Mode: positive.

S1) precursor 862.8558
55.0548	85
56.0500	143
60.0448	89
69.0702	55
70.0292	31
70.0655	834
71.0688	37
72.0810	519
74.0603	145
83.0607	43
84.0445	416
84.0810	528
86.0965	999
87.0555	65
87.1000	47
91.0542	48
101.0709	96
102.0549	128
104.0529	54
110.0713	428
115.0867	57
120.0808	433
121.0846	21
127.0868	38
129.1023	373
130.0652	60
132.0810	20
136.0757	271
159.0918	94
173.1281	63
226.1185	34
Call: Small ions: 159.0918 C10H11N2+, 136.0757 C8H10NO+, 130.0652 C9H8N+, 129.1023 C6H13N2O+, 120.0808 C8H10N+, 115.0867 C5H11N2O+, 110.0713 C5H8N3+, 102.0549 C4H8NO2+, 101.0709 C4H9N2O+, 87.0555 C3H7N2O+, 86.0965 C5H12N+, 84.0810 C5H10N+, 84.0445 C4H6NO+, 74.0603 C3H8NO+, 72.0810 C4H10N+, 70.0655 C4H8N+, 69.0702 C5H9+, 60.0448 C2H6NO+, 56.0500 C3H6N+, 55.0548 C4H7+. Formula: undetermined. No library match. tR 4.5 min.

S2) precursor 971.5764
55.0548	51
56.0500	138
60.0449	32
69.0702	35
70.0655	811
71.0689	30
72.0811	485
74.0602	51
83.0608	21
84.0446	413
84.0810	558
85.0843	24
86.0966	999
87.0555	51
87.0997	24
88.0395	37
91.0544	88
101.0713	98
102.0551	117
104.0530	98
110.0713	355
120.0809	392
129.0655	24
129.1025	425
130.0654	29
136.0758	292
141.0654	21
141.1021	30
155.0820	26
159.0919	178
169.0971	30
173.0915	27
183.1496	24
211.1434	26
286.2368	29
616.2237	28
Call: Small ions: 159.0919 C10H11N2+, 136.0758 C8H10NO+, 129.1025 C6H13N2O+, 120.0809 C8H10N+, 110.0713 C5H8N3+, 102.0551 C4H8NO2+, 101.0713 C4H9N2O+, 91.0544 C7H7+, 87.0555 C3H7N2O+, 86.0966 C5H12N+, 84.0810 C5H10N+, 84.0446 C4H6NO+, 74.0602 C3H8NO+, 72.0811 C4H10N+, 70.0655 C4H8N+, 56.0500 C3H6N+, 55.0548 C4H7+. Formula: undetermined. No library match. tR 4.6 min.

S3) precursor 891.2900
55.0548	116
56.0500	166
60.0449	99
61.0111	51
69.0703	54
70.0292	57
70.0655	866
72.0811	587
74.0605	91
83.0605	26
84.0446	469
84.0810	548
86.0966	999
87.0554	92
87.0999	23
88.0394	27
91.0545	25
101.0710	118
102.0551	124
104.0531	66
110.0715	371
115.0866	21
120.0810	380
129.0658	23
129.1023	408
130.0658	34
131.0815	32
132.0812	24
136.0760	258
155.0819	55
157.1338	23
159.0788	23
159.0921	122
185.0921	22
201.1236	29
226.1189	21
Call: Small ions: 159.0921 C10H11N2+, 155.0819 C7H11N2O2+, 136.0760 C8H10NO+, 129.1023 C6H13N2O+, 120.0810 C8H10N+, 110.0715 C5H8N3+, 102.0551 C4H8NO2+, 101.0710 C4H9N2O+, 87.0554 C3H7N2O+, 86.0966 C5H12N+, 84.0810 C5H10N+, 84.0446 C4H6NO+, 74.0605 C3H8NO+, 72.0811 C4H10N+, 70.0655 C4H8N+, 70.0292 C3H4NO+, 69.0703 C5H9+, 60.0449 C2H6NO+, 56.0500 C3H6N+, 55.0548 C4H7+. Formula: undetermined. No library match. tR 4.6 min.

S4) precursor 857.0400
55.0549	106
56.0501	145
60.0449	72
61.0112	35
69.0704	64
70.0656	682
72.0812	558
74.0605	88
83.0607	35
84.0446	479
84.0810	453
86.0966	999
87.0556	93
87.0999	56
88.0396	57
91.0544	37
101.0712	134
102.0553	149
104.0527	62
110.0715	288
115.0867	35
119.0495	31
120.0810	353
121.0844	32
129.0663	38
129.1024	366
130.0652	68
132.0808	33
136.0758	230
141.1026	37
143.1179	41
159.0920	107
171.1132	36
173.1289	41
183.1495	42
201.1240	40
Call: Small ions: 159.0920 C10H11N2+, 136.0758 C8H10NO+, 130.0652 C9H8N+, 129.1024 C6H13N2O+, 120.0810 C8H10N+, 110.0715 C5H8N3+, 102.0553 C4H8NO2+, 101.0712 C4H9N2O+, 88.0396 C3H6NO2+, 87.0556 C3H7N2O+, 86.0966 C5H12N+, 84.0810 C5H10N+, 84.0446 C4H6NO+, 74.0605 C3H8NO+, 72.0812 C4H10N+, 70.0656 C4H8N+, 69.0704 C5H9+, 60.0449 C2H6NO+, 56.0501 C3H6N+, 55.0549 C4H7+. Formula: undetermined. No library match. tR 4.6 min.

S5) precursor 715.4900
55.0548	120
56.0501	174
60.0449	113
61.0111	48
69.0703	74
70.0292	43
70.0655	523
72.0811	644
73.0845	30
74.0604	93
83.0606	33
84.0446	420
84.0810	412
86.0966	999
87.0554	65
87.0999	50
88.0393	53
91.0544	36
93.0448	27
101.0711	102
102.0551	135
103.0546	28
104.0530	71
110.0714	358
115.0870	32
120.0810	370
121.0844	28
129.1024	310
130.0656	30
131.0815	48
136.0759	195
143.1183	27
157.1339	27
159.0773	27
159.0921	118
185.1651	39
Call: Small ions: 159.0921 C10H11N2+, 136.0759 C8H10NO+, 129.1024 C6H13N2O+, 120.0810 C8H10N+, 110.0714 C5H8N3+, 102.0551 C4H8NO2+, 101.0711 C4H9N2O+, 88.0393 C3H6NO2+, 87.0554 C3H7N2O+, 86.0966 C5H12N+, 84.0810 C5H10N+, 84.0446 C4H6NO+, 74.0604 C3H8NO+, 72.0811 C4H10N+, 70.0655 C4H8N+, 69.0703 C5H9+, 60.0449 C2H6NO+, 56.0501 C3H6N+, 55.0548 C4H7+. Tentative formulas, best first: C41H67N2O8+ 0.32. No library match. tR 4.6 min.

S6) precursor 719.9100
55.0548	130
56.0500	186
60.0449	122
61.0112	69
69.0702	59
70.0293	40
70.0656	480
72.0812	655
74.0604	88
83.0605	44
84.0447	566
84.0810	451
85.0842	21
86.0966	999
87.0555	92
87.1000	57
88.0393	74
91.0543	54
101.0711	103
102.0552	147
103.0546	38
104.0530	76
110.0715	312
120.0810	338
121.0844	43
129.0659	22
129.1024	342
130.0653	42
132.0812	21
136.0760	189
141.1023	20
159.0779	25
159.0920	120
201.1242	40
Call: Small ions: 159.0920 C10H11N2+, 136.0760 C8H10NO+, 129.1024 C6H13N2O+, 120.0810 C8H10N+, 110.0715 C5H8N3+, 102.0552 C4H8NO2+, 101.0711 C4H9N2O+, 91.0543 C7H7+, 88.0393 C3H6NO2+, 87.0555 C3H7N2O+, 86.0966 C5H12N+, 84.0810 C5H10N+, 84.0447 C4H6NO+, 74.0604 C3H8NO+, 72.0812 C4H10N+, 70.0656 C4H8N+, 69.0702 C5H9+, 60.0449 C2H6NO+, 56.0500 C3H6N+, 55.0548 C4H7+. Formula: undetermined. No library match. tR 4.6 min.

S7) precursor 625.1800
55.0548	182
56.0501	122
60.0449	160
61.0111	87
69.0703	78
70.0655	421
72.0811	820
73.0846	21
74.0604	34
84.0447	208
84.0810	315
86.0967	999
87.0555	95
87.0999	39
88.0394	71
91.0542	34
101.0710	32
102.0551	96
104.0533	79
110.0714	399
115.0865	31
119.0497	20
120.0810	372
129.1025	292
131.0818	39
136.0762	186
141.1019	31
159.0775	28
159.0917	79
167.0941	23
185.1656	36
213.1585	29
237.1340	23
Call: Small ions: 159.0917 C10H11N2+, 136.0762 C8H10NO+, 129.1025 C6H13N2O+, 120.0810 C8H10N+, 110.0714 C5H8N3+, 102.0551 C4H8NO2+, 88.0394 C3H6NO2+, 87.0555 C3H7N2O+, 86.0967 C5H12N+, 84.0810 C5H10N+, 84.0447 C4H6NO+, 72.0811 C4H10N+, 70.0655 C4H8N+, 69.0703 C5H9+, 60.0449 C2H6NO+, 56.0501 C3H6N+, 55.0548 C4H7+. Formula: undetermined. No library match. tR 4.7 min.

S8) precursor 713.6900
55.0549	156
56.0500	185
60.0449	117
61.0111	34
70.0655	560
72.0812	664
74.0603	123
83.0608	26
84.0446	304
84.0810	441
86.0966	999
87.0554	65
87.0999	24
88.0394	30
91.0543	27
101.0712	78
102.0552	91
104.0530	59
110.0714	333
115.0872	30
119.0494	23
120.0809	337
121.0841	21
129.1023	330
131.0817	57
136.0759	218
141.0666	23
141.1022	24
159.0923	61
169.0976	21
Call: Small ions: 159.0923 C10H11N2+, 136.0759 C8H10NO+, 131.0817 C5H11N2O2+, 129.1023 C6H13N2O+, 120.0809 C8H10N+, 110.0714 C5H8N3+, 102.0552 C4H8NO2+, 101.0712 C4H9N2O+, 87.0554 C3H7N2O+, 86.0966 C5H12N+, 84.0810 C5H10N+, 84.0446 C4H6NO+, 74.0603 C3H8NO+, 72.0812 C4H10N+, 70.0655 C4H8N+, 60.0449 C2H6NO+, 56.0500 C3H6N+, 55.0549 C4H7+. Tentative formulas, best first: C47H89N2O2+ 0.27. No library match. tR 4.7 min.

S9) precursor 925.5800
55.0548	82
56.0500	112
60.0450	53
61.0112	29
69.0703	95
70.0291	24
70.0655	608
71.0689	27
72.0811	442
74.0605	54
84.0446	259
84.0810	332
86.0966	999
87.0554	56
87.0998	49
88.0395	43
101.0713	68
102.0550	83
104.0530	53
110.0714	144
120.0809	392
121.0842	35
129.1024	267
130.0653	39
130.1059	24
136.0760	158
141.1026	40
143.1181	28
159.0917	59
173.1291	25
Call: Small ions: 159.0917 C10H11N2+, 136.0760 C8H10NO+, 129.1024 C6H13N2O+, 120.0809 C8H10N+, 110.0714 C5H8N3+, 102.0550 C4H8NO2+, 101.0713 C4H9N2O+, 87.0554 C3H7N2O+, 86.0966 C5H12N+, 84.0810 C5H10N+, 84.0446 C4H6NO+, 74.0605 C3H8NO+, 72.0811 C4H10N+, 70.0655 C4H8N+, 69.0703 C5H9+, 60.0450 C2H6NO+, 56.0500 C3H6N+, 55.0548 C4H7+. Formula: undetermined. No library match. tR 4.8 min.

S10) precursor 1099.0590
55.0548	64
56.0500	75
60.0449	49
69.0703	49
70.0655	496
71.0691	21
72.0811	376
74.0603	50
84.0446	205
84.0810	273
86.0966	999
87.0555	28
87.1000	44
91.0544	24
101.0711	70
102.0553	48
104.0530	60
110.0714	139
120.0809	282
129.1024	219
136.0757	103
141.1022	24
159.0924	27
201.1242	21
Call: Small ions: 136.0757 C8H10NO+, 129.1024 C6H13N2O+, 120.0809 C8H10N+, 110.0714 C5H8N3+, 101.0711 C4H9N2O+, 86.0966 C5H12N+, 84.0810 C5H10N+, 84.0446 C4H6NO+, 72.0811 C4H10N+, 70.0655 C4H8N+, 56.0500 C3H6N+, 55.0548 C4H7+. Formula: undetermined. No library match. tR 4.9 min.

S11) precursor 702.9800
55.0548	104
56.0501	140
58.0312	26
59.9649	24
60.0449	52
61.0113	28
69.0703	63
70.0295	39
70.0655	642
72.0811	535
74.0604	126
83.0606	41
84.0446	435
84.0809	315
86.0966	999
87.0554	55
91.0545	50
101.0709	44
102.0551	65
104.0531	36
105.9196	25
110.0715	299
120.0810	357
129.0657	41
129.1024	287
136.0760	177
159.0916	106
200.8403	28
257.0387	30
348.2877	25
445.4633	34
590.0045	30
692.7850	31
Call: Small ions: 159.0916 C10H11N2+, 136.0760 C8H10NO+, 129.1024 C6H13N2O+, 120.0810 C8H10N+, 110.0715 C5H8N3+, 102.0551 C4H8NO2+, 87.0554 C3H7N2O+, 86.0966 C5H12N+, 84.0809 C5H10N+, 84.0446 C4H6NO+, 74.0604 C3H8NO+, 72.0811 C4H10N+, 70.0655 C4H8N+, 69.0703 C5H9+, 60.0449 C2H6NO+, 56.0501 C3H6N+, 55.0548 C4H7+. Formula: undetermined. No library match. tR 4.9 min.

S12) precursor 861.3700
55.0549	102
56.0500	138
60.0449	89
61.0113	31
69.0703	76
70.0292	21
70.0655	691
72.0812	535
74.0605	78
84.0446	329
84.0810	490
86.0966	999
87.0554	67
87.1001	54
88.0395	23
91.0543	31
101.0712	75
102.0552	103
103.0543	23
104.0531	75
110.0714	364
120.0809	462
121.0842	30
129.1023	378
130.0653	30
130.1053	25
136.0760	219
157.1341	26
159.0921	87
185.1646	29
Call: Small ions: 159.0921 C10H11N2+, 136.0760 C8H10NO+, 129.1023 C6H13N2O+, 120.0809 C8H10N+, 110.0714 C5H8N3+, 102.0552 C4H8NO2+, 101.0712 C4H9N2O+, 87.0554 C3H7N2O+, 86.0966 C5H12N+, 84.0810 C5H10N+, 84.0446 C4H6NO+, 74.0605 C3H8NO+, 72.0812 C4H10N+, 70.0655 C4H8N+, 69.0703 C5H9+, 60.0449 C2H6NO+, 56.0500 C3H6N+, 55.0549 C4H7+. Formula: undetermined. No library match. tR 5.0 min.

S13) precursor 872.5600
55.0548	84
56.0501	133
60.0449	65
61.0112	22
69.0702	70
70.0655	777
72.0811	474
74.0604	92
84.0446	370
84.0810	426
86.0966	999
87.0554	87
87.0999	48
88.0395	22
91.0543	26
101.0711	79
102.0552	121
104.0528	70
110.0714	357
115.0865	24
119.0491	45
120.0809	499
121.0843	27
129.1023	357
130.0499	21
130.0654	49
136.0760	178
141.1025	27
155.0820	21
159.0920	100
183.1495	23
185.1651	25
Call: Small ions: 159.0920 C10H11N2+, 136.0760 C8H10NO+, 129.1023 C6H13N2O+, 120.0809 C8H10N+, 110.0714 C5H8N3+, 102.0552 C4H8NO2+, 101.0711 C4H9N2O+, 87.0554 C3H7N2O+, 86.0966 C5H12N+, 84.0810 C5H10N+, 84.0446 C4H6NO+, 74.0604 C3H8NO+, 72.0811 C4H10N+, 70.0655 C4H8N+, 69.0702 C5H9+, 60.0449 C2H6NO+, 56.0501 C3H6N+, 55.0548 C4H7+. Formula: undetermined. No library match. tR 5.1 min.

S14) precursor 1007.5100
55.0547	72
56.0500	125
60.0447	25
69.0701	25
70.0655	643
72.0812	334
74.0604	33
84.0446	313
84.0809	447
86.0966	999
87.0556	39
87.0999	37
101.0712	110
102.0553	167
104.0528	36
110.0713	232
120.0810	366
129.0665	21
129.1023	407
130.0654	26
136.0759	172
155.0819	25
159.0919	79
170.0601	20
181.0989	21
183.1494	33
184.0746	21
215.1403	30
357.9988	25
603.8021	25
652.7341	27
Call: Small ions: 159.0919 C10H11N2+, 136.0759 C8H10NO+, 129.1023 C6H13N2O+, 120.0810 C8H10N+, 110.0713 C5H8N3+, 102.0553 C4H8NO2+, 101.0712 C4H9N2O+, 86.0966 C5H12N+, 84.0809 C5H10N+, 84.0446 C4H6NO+, 72.0812 C4H10N+, 70.0655 C4H8N+, 56.0500 C3H6N+, 55.0547 C4H7+. Formula: undetermined. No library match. tR 5.2 min.

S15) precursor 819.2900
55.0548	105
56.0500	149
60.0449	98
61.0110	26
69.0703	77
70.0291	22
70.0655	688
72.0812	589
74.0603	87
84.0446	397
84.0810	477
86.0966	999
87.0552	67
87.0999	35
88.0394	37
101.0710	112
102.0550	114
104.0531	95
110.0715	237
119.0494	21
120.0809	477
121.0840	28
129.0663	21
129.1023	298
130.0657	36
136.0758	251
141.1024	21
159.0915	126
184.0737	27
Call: Small ions: 159.0915 C10H11N2+, 136.0758 C8H10NO+, 129.1023 C6H13N2O+, 120.0809 C8H10N+, 110.0715 C5H8N3+, 102.0550 C4H8NO2+, 101.0710 C4H9N2O+, 87.0552 C3H7N2O+, 86.0966 C5H12N+, 84.0810 C5H10N+, 84.0446 C4H6NO+, 74.0603 C3H8NO+, 72.0812 C4H10N+, 70.0655 C4H8N+, 69.0703 C5H9+, 60.0449 C2H6NO+, 56.0500 C3H6N+, 55.0548 C4H7+. Formula: undetermined. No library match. tR 5.2 min.

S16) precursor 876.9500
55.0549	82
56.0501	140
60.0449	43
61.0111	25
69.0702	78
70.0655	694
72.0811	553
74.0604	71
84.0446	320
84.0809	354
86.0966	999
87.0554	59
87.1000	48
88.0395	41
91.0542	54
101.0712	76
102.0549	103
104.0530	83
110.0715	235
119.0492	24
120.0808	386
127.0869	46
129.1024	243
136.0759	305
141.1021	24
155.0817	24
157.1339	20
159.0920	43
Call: Small ions: 136.0759 C8H10NO+, 129.1024 C6H13N2O+, 120.0808 C8H10N+, 110.0715 C5H8N3+, 102.0549 C4H8NO2+, 101.0712 C4H9N2O+, 91.0542 C7H7+, 87.0554 C3H7N2O+, 86.0966 C5H12N+, 84.0809 C5H10N+, 84.0446 C4H6NO+, 74.0604 C3H8NO+, 72.0811 C4H10N+, 70.0655 C4H8N+, 69.0702 C5H9+, 56.0501 C3H6N+, 55.0549 C4H7+. Formula: undetermined. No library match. tR 5.3 min.

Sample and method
Sample origin: Mus musculus
Acquired on: Q Exactive
Preparation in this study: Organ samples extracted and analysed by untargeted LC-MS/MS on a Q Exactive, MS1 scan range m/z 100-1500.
Run details: material: brain; sex: female
Project: ABX 3D Mouse Plates 22-28
Tags: 3DMouse
